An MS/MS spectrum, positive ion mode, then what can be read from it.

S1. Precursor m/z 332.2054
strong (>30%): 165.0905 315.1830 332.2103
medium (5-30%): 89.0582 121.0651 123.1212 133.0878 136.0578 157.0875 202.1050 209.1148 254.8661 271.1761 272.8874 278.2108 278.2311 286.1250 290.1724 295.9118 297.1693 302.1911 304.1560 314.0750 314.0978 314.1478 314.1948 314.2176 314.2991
Mass differences fit H2O to 314.1948, H2O + NH3 to 297.1693. Ranked ion formulas (unconfirmed): C16H30NO6+ (score 0.80, explains 52%). The first would be C16H29NO6 as [M+H]+. If C16H30NO6+: peaks explained: 315.1830 C16H27O6+, 314.1948 C16H28NO5+, 297.1693 C16H25O5+, 165.0905 C10H13O2+, 157.0875 C8H13O3+, 133.0878 C6H13O3+, 121.0651 C8H9O+. It comes off at 940 s.

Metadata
Mass spectrometer: TripleTOF 5600
Sample: run type: pooled QC; method: TripleTOF 5600+ positive, Phenyl-Hexyl nanoLC
Study: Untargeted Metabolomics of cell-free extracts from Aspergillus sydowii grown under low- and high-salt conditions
